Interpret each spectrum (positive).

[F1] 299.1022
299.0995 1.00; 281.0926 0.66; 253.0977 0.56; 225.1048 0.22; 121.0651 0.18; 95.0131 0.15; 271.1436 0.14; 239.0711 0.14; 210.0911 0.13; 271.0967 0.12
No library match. No confident formula. Losses from the precursor: H2O to 281.0926, CH2O2 to 253.0977. Low-mass fragments fit 121.0651 C8H9O+, 95.0131 C5H3O2+. RT 10.5 min.

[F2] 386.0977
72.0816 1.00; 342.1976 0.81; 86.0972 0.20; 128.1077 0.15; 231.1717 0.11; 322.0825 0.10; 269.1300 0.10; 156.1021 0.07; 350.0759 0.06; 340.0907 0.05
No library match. No confident formula. Losses from the precursor: CH2O2 + H2O to 322.0825. Low-mass fragments fit 128.1077 C7H14NO+, 86.0972 C5H12N+, 72.0816 C4H10N+. Often a marker: 86.0972 (leucine or isoleucine immonium); isomers are possible. RT 10.5 min.

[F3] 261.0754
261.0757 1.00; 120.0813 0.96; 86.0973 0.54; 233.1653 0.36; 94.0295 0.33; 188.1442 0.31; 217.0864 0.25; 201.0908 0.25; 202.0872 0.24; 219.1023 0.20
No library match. No confident formula. Losses from the precursor: CO2 to 217.0864. Low-mass fragments fit 94.0295 C5H4NO+, 86.0973 C5H12N+. Often a marker: 86.0973 (leucine or isoleucine immonium); isomers are possible. RT 10.5 min.

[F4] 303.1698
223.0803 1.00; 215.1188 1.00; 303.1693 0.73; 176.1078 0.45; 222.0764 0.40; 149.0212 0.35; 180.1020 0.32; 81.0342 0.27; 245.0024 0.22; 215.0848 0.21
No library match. No confident formula. Low-mass fragments fit 81.0342 C5H5O+. RT 10.5 min.

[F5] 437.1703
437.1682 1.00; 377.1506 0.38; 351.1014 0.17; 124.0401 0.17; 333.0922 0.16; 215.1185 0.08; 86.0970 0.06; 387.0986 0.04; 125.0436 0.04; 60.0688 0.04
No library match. No confident formula. Losses from the precursor: C2H4O2 to 377.1506. Low-mass fragments fit 124.0401 C6H6NO2+, 86.0970 C5H12N+. Often a marker: 86.0970 (leucine or isoleucine immonium); isomers are possible. RT 10.5 min.

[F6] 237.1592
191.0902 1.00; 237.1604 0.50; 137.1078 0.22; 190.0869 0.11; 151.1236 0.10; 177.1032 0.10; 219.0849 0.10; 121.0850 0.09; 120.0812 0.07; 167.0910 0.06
Tentative composition C13H21N2O2+. The call may need more than this one scan. RT 10.5 min.

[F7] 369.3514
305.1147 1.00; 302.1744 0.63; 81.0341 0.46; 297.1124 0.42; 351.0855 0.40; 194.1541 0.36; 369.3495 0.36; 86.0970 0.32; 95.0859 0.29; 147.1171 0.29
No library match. No confident formula. Low-mass fragments fit 147.1171 C11H15+, 95.0859 C7H11+, 86.0970 C5H12N+, 81.0341 C5H5O+. Often a marker: 86.0970 (leucine or isoleucine immonium); isomers are possible. RT 10.5 min.

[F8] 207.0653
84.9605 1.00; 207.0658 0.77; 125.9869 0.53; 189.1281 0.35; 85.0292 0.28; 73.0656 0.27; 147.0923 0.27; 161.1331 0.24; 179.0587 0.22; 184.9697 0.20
Tentative composition C11H11O4+. This scan alone may not settle the call. Some main peaks are unassigned, so the spectrum may be mixed. RT 10.5 min.

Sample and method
Source given for the study: cereal vinegar sediment (food)
Mass spectrometer: Q Exactive HF-X
Material: cereal vinegar sediment
Method: positive mode, HSS T3, Q Exactive HF-X
Extract: 80% methanol
Data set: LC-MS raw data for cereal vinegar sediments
